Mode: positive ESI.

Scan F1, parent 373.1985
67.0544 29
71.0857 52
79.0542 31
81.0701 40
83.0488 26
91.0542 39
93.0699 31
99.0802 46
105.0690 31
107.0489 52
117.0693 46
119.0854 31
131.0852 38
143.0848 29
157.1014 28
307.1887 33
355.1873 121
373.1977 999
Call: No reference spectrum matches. Formula candidates: C20H30NaO5+ (96% of fragment height). Neutral losses: H2O to 355.1873. By mass alone: 157.1014 C12H13+, 143.0848 C11H11+, 131.0852 C10H11+, 119.0854 C9H11+, 117.0693 C9H9+, 107.0489 C7H7O+, 105.0690 C8H9+, 99.0802 C6H11O+, 93.0699 C7H9+, 91.0542 C7H7+, 83.0488 C5H7O+, 81.0701 C6H9+, 79.0542 C6H7+, 71.0857 C5H11+, 67.0544 C5H7+. Often a marker: 91.0542 (benzyl or tropylium); isomers are possible. It comes off at 5.0 min.

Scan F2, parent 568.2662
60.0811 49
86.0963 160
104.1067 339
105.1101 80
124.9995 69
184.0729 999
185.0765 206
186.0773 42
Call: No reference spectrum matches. Formula: undetermined. By mass alone: 104.1067 C5H14NO+, 86.0963 C5H12N+. Often a marker: 104.1067 (choline); isomers are possible. It comes off at 5.1 min.

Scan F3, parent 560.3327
60.0811 73 C3H10N+
86.0963 233 C5H12N+
104.1068 999 C5H14NO+
105.1099 49
124.9998 60 C2H6O4P+
146.9815 43
184.0730 888 C5H15NO4P+
500.2440 40
542.3211 68 C28H49NO7P+ loss of H2O
Call: Tentative composition C28H51NO8P+. Another ion of the same compound would help confirm this. It comes off at 5.0 min.

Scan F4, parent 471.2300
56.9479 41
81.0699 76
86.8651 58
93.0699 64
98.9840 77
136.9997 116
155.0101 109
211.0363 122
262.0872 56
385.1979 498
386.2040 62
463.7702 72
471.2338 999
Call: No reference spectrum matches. Formula: undetermined. By mass alone: 93.0699 C7H9+, 81.0699 C6H9+. It comes off at 5.1 min.

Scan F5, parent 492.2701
62.0602 89 C2H8NO+
71.0857 315 C5H11+
81.0698 198 C6H9+
93.0697 121 C7H9+
95.0853 159 C7H11+
99.0804 200 C6H11O+
105.0698 95 C8H9+
107.0852 98 C8H11+
121.1010 213 C9H13+
133.1009 92 C10H13+
135.1164 256 C10H15+
155.0102 153 C3H8O5P+
161.1320 158 C12H17+
179.1427 999 C12H19O+
259.2054 101 C18H27O+
277.2154 558 C18H29O2+
351.2525 780 C21H35O4+
431.2187 319 C21H36O7P+ loss of C2H7NO
Call: Tentative composition C23H43NO8P+. It comes off at 5.0 min.

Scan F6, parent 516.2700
120.9658 183
121.9536 46
164.0074 72 C2H8NNaO4P+
184.0729 58
195.0030 166 C3H9NaO6P+
243.0241 50 C4H13NaO8P+
357.2448 58
375.2490 78 C21H36NaO4+
437.2053 297
455.2170 999 C21H37NaO7P+ loss of C2H7NO
456.2148 68
498.2588 252 C23H42NNaO7P+ loss of H2O
Call: Tentative composition C23H44NNaO8P+. It comes off at 5.0 min.

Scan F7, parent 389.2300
55.0545 72 C4H7+
67.0544 100 C5H7+
79.0543 55 C6H7+
95.0854 81 C7H11+
105.0694 57 C8H9+
107.0491 77 C7H7O+
109.0643 61 C7H9O+
117.0697 56 C9H9+
120.8575 54
129.0541 118 C6H9O3+
135.0806 69 C9H11O+
145.1010 71 C11H13+
149.0961 59 C10H13O+
150.9116 61
159.0800 65 C11H11O+
169.1954 58 C12H25+
237.0622 54
389.2318 999 precursor
Call: Tentative composition C23H33O5+. It comes off at 5.0 min.

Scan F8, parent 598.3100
86.0964 233 C5H12N+
104.1068 999 C5H14NO+
146.9816 75 C2H5NaO4P+
184.0730 164
415.2464 57
539.2332 170
Call: Tentative composition C28H50NNaO9P+. Likely class: Glycerophospholipids. It comes off at 5.1 min.

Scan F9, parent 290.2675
57.0702 50 C4H9+
58.0654 47 C3H8N+
67.0543 51 C5H7+
71.0856 66 C5H11+
74.0601 81 C3H8NO+
79.0543 43 C6H7+
81.0699 74 C6H9+
88.0756 100 C4H10NO+
93.0698 63 C7H9+
119.0854 54 C9H11+
121.1006 43 C9H13+
122.0810 81 C4H12NO3+
133.1007 43 C10H13+
135.1162 41 C10H15+
242.2473 377 C15H32NO+ loss of CH4O2
259.2049 52
273.1846 51
290.2680 999 precursor
Call: Tentative composition C16H36NO3+. A better scan would help confirm this. It comes off at 5.1 min.

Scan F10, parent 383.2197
67.0544 286 C5H7+
79.0544 285 C6H7+
81.0699 292 C6H9+
91.0541 577 C7H7+
93.0699 296 C7H9+
105.0697 342 C8H9+
107.0854 163 C8H11+
117.0694 308 C9H9+
119.0853 257 C9H11+
129.0543 150 C6H9O3+
131.0852 360 C10H11+
133.1008 114 C10H13+
143.0852 147 C11H11+
229.0743 389
247.0860 114
257.1146 112 C14H18NaO3+
347.1979 710
365.2092 999 C22H30NaO3+ loss of H2O
Call: C22H32NaO4+; most likely C22H32O4 as [M+Na]+. No structure assigned. It comes off at 5.0 min.
Structure candidates for C22H32O4 [M+Na]+, most likely first: 0.35 Iloprost, CC#CCC(C)C(O)C=CC1C(O)CC2CC(=CCCCC(=O)O)CC21; 0.65 not listed

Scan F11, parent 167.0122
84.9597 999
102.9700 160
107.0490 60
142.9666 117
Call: Likely calcium adduct ion: CaC5H7N2O2+. It comes off at 5.0 min.

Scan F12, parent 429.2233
63.8884 15
84.9778 18
124.9747 17
245.1154 25 C13H18NaO3+
249.8026 15
261.1110 28 C15H17O4+
329.1358 144 C17H22NaO5+
345.1290 145 C17H22NaO6+ loss of C6H12
360.1517 157
411.2209 20
414.4091 20
429.2266 999 precursor
Call: Tentative composition C23H34NaO6+. It comes off at 5.0 min.

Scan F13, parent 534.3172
60.0811 58 C3H10N+
86.0963 201 C5H12N+
104.1067 999 C5H14NO+
124.9995 63 C2H6O4P+
184.0729 930 C5H15NO4P+
534.3177 89 precursor
Call: Probably PC 18:2, C26H48NO8P, as [M+H]+. It comes off at 5.0 min.

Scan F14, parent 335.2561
57.0338 239 C3H5O+
67.0544 627 C5H7+
79.0542 292 C6H7+
81.0698 889 C6H9+
93.0698 590 C7H9+
95.0854 739 C7H11+
107.0853 408 C8H11+
109.1011 382 C8H13+
119.0856 254 C9H11+
121.1011 445 C9H13+
123.1165 215 C9H15+
131.0852 224 C10H11+
133.1005 238 C10H13+
135.1163 340 C10H15+
145.1008 222 C11H13+
243.2096 240 C18H27+ loss of C3H8O3
261.2204 269 C18H29O+ loss of C3H6O2
335.2571 999 precursor
Call: A weak lead: MG 18:3, C21H36O4, [M+H-H2O]+. It comes off at 5.1 min.

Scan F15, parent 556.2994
86.0963 176 C5H12N+
104.1067 999 C5H14NO+
146.9814 80 C2H5NaO4P+
373.2342 182
497.2263 313 C23H39NaO8P+ loss of C3H9N
Call: C26H48NNaO8P+; most likely C26H48NO8P as [M+Na]+. No structure assigned. Likely class: Glycerophospholipids. It comes off at 5.1 min.
Structure candidates for C26H48NO8P [M+Na]+, most likely first: 0.12 CCCCCc1oc(CCCCCCC(=O)OCC(O)COP(=O)([O-])OCC[N+](C)(C)C)c(C)c1C (in silico); 0.05 CCCCCc1oc(CCCCCCC(=O)OC(CO)COP(=O)([O-])OCC[N+](C)(C)C)c(C)c1C (in silico); 0.83 not listed

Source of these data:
Sample origin: Mus musculus
Instrument: Q Exactive
Preparation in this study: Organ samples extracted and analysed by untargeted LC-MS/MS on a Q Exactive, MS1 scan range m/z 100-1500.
Sex: female
Material: heart
Project: ABX 3D Mouse Plates 22-28
